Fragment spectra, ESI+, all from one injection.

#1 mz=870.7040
870.7014 7 precursor
710.6602 10 C44H88NO5+
709.6537 50 C48H85O3+
708.6498 100 C44H86NO5+
691.6427 4
690.6389 9 C44H84NO4+
672.6297 2
452.4083 1
298.2725 1
280.2652 3
262.2526 2
245.2290 1
ID: Ion C50H96NO10+, likely [M+H]+ of C50H95NO10; structure open. RT = 18.7 min

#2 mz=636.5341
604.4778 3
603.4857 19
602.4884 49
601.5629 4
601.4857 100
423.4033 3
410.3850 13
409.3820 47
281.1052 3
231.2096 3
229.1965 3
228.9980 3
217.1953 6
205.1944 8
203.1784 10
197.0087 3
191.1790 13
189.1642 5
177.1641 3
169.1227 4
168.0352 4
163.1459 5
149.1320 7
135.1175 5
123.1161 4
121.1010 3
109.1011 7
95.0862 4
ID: Tentative formulas, best first: C42H70NO3+ (score 0.53, explains 88%). Under C42H70NO3+: main product ions: 409.3820 C30H49+, 217.1953 C16H25+, 205.1944 C15H25+, 203.1784 C15H23+, 191.1790 C14H23+, 189.1642 C14H21+, 163.1459 C12H19+, 149.1320 C11H17+, 135.1175 C10H15+, 109.1011 C8H13+. RT = 18.5 min

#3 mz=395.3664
395.3665 85 precursor
379.2566 15
337.1866 8
325.2891 8 C24H37+
313.2854 17 C23H37+
299.2757 11 C22H35+
229.1953 14 C17H25+
217.1922 8 C16H25+
205.1943 11 C15H25+
203.1775 28 C15H23+
191.1782 100 C14H23+
189.1645 21 C14H21+
177.1609 24
175.1458 16 C13H19+
169.1198 17
163.1473 16 C12H19+
161.1318 24 C12H17+
149.1332 21 C11H17+
147.1165 11 C11H15+
137.1318 8 C10H17+
135.1163 12 C10H15+
123.1156 19 C9H15+
121.1022 28 C9H13+
110.1061 9
109.1006 24 C8H13+
107.0840 10 C8H11+
95.0877 27
81.0730 9
ID: Tentative composition C29H47+. A better scan would help confirm this. RT = 18.7 min

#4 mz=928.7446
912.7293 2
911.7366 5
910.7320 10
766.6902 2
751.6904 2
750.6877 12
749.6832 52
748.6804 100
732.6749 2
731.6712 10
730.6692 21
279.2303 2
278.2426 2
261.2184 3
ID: Losses from the precursor: H2O to 910.7320, C6H12O6 to 748.6804. RT = 18.4 min

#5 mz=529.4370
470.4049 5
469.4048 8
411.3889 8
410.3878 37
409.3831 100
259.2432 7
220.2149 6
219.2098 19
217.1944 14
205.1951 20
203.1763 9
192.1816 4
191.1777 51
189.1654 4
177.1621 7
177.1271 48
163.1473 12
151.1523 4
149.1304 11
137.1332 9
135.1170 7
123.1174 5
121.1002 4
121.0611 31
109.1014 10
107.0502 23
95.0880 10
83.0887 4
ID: Low-mass fragments fit 137.1332 C10H17+, 135.1170 C10H15+. Tentative formulas, best first: C33H57N2O3+ (score 0.29, explains 96%). RT = 18.5 min

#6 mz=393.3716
358.3188 1
357.3123 4
241.1922 1
187.1317 1
173.1344 1
171.1258 2
170.1241 12
169.1224 100 C10H17O2+
169.0646 1
167.0322 2
151.1105 9 C10H15O+
150.0267 1
149.0222 13
133.1063 2
133.0855 1
124.1237 2
123.1164 14 C9H15+
113.0621 2
109.1028 3
109.0671 2
95.0901 2
95.0499 2
95.0196 1
85.1032 3
83.1000 1
82.0767 2
81.0717 5
71.0909 3
ID: Ion C26H49O2+, likely [M+H]+ of C26H48O2; structure open. RT = 18.7 min

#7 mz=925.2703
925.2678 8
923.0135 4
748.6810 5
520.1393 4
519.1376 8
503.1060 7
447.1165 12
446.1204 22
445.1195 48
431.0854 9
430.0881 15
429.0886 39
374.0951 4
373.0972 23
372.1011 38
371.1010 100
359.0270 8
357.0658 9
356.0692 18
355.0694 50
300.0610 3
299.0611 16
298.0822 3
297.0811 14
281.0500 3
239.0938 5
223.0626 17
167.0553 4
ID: Reads as siloxane background ion. RT = 18.4 min

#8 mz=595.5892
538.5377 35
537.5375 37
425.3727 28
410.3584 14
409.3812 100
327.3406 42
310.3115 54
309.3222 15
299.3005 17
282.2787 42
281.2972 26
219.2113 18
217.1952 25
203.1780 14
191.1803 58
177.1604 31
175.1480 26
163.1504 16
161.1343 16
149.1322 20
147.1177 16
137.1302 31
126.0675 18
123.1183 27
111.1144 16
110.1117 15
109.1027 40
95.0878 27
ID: Low-mass fragments fit 123.1183 C9H15+, 109.1027 C8H13+. RT = 18.6 min

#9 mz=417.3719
417.3720 21 precursor
389.3770 2
193.1202 2
168.1101 10
167.1057 100 C10H15O2+
150.0984 9
149.0953 48 C10H13O+
149.0237 4
139.1121 7 C9H15O+
139.0759 2
131.0856 6 C10H11+
125.1325 3
125.0592 13 C7H9O2+
123.1180 3
122.1038 6
121.1015 70 C9H13+
121.0677 2
111.1167 5 C8H15+
111.0433 8 C6H7O2+
107.0861 4 C8H11+
107.0492 14 C7H7O+
97.1020 7 C7H13+
97.0661 3
95.0870 5 C7H11+
93.0717 10
83.0866 7 C6H11+
81.0723 7
79.0562 3
ID: Tentative composition C28H49O2+. RT = 18.5 min

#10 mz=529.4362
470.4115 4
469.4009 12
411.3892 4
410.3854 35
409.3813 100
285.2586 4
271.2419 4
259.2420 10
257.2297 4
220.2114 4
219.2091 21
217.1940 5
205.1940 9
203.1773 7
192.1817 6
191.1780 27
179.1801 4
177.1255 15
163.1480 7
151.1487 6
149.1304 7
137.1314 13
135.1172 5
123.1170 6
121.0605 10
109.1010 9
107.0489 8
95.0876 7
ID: Low-mass fragments fit 151.1487 C11H19+, 135.1172 C10H15+. Tentative formulas, best first: C33H57N2O3+ (score 0.29, explains 93%). RT = 18.5 min

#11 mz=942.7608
942.7568 21 precursor
925.7556 3
924.7516 4 C54H102NO10+
907.7485 3
906.7369 5 C54H100NO9+
782.7084 9 C51H92NO4+
781.7089 53 C52H93O4+
780.8236 3
780.7067 100 C48H94NO6+
764.7045 10
763.7010 36
762.6971 78 C48H92NO5+
745.6885 4
744.6798 9 C48H90NO4+
666.6039 5 C41H80NO5+
664.5875 2
638.5577 3
524.4725 3
466.4297 10 C29H56NO3+
465.4306 37 C30H57O3+
437.4358 3
298.2728 4 C18H36NO2+
281.2624 2
280.2624 12 C18H34NO+
263.2393 4
262.2509 4 C18H32N+
109.1016 3
97.0305 2
ID: A weak lead: HexCer 48:2;O5, C54H103NO11, [M+H]+. RT = 18.7 min

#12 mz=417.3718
417.3702 16 precursor
168.1092 15
167.1060 100 C10H15O2+
150.0987 6
149.0959 38 C10H13O+
149.0206 5
143.0593 1
139.1108 3
131.0867 4
125.0593 11 C7H9O2+
122.1042 6
121.1011 53 C9H13+
111.1182 5 C8H15+
111.0803 2
111.0439 8 C6H7O2+
107.0852 4
107.0495 9 C7H7O+
105.0733 1
99.0458 1
97.1020 6 C7H13+
97.0645 1
95.0831 2
93.0703 11 C7H9+
83.0890 3
83.0528 2
81.0714 8 C6H9+
79.0562 5
71.0890 1
ID: Tentative composition C28H49O2+. RT = 18.5 min

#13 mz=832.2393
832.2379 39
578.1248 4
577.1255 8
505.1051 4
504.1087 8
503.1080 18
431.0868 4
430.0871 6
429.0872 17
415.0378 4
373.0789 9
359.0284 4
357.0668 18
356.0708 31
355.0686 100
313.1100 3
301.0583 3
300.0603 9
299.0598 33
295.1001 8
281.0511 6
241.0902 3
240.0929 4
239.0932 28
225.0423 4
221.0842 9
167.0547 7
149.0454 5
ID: Reads as siloxane background ion. RT = 18.4 min

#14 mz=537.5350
537.5345 100 precursor
519.5272 2
503.4818 1
327.3325 1
301.3150 2
300.3059 12
299.3046 71 C18H39N2O+
284.2908 1
283.2857 6
282.2789 42 C18H36NO+
281.2947 42 C18H37N2+
271.2750 1
254.2484 1
191.1756 1
175.0146 1
ID: [M+H]+ of C34H68N2O2; a weak lead is N-[2-(hexadecanoylamino)ethyl]hexadecanamide, CCCCCCCCCCCCCCCC(=O)NCCNC(=O)CCCCCCCCCCCCCCC or something close to it. RT = 18.5 min.
Possible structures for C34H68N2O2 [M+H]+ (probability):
  N-[2-(hexadecanoylamino)ethyl]hexadecanamide, CCCCCCCCCCCCCCCC(=O)NCCNC(=O)CCCCCCCCCCCCCCC, p=0.66
  none of these, p=0.34

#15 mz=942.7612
942.7517 24 precursor
924.7443 4 C54H102NO10+
906.7305 4 C54H100NO9+
888.7168 2
782.7128 12
781.7101 52 C52H93O4+
780.7075 100 C48H94NO6+
764.7037 9
763.7008 43 C52H91O3+
762.6962 81 C48H92NO5+
745.6890 4
744.6815 10 C48H90NO4+
682.6002 2
667.6083 2
666.5996 4
654.5737 3
638.5704 5 C39H76NO5+
466.4313 11
465.4289 36 C30H57O3+
437.4400 3
409.3809 2
298.2715 3
280.2618 12 C18H34NO+
263.2408 4
262.2547 4
245.2256 2
123.1170 3
109.1013 2
ID: A weak lead: HexCer 48:2;O5, C54H103NO11, [M+H]+. RT = 18.7 min

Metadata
Acquired on: Maxis II q-TOF
Preparation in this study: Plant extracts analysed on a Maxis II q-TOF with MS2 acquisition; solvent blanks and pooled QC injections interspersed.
Run type: pooled QC
Title: Various plant parts
